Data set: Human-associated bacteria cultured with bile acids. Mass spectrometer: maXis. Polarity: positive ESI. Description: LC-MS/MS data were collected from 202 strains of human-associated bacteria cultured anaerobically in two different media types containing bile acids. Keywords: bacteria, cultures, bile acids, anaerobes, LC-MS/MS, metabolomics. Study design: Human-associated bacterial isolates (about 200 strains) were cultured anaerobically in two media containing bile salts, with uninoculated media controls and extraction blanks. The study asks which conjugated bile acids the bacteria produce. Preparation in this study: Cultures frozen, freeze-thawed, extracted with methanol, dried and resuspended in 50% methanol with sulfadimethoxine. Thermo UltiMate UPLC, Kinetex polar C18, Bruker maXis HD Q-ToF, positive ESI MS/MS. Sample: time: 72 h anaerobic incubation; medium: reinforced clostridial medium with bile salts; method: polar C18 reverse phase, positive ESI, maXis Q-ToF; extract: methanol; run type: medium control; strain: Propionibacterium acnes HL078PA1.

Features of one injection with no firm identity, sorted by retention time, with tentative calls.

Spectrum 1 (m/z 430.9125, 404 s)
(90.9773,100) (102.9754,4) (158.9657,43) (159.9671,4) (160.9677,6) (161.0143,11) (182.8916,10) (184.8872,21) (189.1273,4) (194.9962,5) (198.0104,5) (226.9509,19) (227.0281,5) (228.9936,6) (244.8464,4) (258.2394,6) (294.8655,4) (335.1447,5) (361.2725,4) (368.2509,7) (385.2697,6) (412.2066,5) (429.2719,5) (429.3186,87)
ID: Reads as inorganic or metal-containing ion.

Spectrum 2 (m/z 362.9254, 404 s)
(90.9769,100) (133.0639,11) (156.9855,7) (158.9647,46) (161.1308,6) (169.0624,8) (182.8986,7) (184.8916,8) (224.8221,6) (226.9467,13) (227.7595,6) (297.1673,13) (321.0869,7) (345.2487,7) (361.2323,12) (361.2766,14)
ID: Reads as inorganic or metal-containing ion.

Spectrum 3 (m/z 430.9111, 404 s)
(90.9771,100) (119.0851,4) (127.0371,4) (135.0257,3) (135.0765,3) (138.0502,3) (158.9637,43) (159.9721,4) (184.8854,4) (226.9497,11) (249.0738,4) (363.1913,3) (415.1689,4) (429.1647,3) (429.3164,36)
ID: Reads as inorganic or metal-containing ion.

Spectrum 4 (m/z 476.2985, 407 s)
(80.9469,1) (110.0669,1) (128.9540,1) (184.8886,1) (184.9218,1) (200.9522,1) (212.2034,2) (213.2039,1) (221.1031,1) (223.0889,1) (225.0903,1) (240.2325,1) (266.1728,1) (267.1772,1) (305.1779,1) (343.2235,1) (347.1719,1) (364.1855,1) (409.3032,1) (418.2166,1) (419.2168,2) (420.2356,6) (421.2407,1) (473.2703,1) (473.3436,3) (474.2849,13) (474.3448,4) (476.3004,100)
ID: Best ion formula, uncertain: C25H43NNaO6+.

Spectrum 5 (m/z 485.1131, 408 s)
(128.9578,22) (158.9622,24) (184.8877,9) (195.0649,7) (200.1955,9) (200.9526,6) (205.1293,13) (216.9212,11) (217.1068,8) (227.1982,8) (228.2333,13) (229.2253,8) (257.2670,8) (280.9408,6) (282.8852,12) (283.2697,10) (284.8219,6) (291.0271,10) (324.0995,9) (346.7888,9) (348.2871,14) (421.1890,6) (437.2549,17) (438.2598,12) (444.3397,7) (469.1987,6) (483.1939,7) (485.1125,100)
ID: Best ion formula, uncertain: C23H21F3N2NaO3S+. This ion alone may not settle the call.

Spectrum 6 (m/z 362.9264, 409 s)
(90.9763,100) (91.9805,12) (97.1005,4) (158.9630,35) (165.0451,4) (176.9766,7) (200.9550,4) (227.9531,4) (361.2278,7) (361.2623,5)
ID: Reads as inorganic or metal-containing ion.

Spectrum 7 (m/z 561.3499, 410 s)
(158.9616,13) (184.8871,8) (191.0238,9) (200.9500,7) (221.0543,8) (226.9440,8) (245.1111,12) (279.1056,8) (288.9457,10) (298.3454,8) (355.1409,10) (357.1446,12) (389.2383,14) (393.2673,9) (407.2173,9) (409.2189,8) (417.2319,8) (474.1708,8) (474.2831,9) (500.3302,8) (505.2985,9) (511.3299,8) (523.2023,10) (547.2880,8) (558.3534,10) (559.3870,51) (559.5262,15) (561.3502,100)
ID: Best ion formula, uncertain: C29H50N2NaO7+. This scan alone may not settle the call.

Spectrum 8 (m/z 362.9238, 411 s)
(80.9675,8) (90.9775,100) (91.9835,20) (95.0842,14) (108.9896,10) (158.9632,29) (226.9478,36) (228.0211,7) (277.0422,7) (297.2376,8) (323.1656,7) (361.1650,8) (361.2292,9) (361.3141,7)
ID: Reads as inorganic or metal-containing ion.

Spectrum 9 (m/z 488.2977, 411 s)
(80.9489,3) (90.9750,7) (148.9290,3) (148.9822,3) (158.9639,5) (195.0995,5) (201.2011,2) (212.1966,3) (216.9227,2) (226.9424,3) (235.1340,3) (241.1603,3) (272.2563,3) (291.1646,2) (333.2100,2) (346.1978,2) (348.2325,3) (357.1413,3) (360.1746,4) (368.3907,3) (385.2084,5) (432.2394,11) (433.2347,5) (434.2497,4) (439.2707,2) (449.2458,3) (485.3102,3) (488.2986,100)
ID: Best ion formula, uncertain: C26H43NNaO6+. This scan alone may not settle the call.

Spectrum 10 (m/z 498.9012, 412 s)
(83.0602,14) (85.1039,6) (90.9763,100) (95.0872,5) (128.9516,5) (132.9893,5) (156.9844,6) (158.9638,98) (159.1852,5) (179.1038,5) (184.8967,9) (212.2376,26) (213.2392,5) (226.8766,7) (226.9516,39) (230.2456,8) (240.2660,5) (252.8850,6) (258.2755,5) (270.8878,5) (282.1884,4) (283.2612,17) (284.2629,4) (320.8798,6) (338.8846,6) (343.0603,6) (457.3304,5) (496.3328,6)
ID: Reads as inorganic or metal-containing ion. This scan alone may not settle the call.

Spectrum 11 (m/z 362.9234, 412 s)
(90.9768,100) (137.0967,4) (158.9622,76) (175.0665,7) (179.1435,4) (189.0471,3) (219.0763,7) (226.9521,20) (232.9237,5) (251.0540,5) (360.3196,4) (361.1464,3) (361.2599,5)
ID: Reads as inorganic or metal-containing ion.

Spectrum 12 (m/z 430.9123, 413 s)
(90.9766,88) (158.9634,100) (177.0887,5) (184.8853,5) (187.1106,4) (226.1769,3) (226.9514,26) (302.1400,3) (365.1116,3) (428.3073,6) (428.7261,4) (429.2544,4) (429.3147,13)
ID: Probably not a sample metabolite as such: salt cluster ion, C6H6O12Na7+.

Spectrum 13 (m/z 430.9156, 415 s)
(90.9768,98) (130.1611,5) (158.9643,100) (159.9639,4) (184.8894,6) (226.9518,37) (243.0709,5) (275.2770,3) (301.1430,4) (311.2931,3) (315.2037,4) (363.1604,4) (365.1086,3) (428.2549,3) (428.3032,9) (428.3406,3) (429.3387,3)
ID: Reads as inorganic or metal-containing ion.

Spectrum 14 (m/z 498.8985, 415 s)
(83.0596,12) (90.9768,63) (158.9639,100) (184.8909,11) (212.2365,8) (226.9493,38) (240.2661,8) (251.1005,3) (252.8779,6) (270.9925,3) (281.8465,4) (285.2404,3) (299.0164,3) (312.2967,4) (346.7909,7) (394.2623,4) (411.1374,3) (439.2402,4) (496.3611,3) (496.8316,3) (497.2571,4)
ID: Reads as inorganic or metal-containing ion.

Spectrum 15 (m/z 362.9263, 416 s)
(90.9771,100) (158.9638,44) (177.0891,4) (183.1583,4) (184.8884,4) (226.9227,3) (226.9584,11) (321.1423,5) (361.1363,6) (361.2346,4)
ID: Reads as inorganic or metal-containing ion.

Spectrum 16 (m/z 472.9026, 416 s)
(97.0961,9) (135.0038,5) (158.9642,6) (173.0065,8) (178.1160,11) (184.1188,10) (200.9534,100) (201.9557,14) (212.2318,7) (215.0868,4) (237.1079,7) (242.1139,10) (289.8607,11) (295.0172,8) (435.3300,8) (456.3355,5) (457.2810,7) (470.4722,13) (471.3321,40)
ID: Reads as inorganic or metal-containing ion. This scan alone may not settle the call.

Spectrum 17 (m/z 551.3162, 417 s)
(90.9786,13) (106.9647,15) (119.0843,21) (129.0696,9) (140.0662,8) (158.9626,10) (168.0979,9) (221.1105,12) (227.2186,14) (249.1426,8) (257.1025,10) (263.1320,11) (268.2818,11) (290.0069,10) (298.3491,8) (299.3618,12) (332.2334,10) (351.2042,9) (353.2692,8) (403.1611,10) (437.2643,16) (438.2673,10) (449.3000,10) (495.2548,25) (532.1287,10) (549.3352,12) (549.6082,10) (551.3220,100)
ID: Losses from the precursor: C4H8 to 495.2548. Low-mass fragments fit 129.0696 C10H9+.

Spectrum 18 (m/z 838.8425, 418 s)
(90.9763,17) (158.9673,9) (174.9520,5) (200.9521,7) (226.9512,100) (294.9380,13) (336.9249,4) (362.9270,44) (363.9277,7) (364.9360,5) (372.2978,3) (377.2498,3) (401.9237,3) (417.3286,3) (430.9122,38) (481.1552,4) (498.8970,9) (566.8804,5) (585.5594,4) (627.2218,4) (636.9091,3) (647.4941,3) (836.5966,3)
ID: Probably not a sample metabolite as such: salt cluster ion, C12H12O24Na13+.

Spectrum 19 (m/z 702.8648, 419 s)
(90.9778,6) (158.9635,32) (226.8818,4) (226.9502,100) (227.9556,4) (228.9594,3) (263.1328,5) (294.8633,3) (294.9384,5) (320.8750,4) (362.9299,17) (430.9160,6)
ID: Probably not a sample metabolite as such: salt cluster ion, C7H14O21P2Na9+.

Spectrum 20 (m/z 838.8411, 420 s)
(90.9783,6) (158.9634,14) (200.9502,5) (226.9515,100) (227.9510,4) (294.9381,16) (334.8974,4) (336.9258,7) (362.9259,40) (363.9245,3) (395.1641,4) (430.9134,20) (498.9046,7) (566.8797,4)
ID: Probably not a sample metabolite as such: salt cluster ion, C12H8O20F6Na11+.
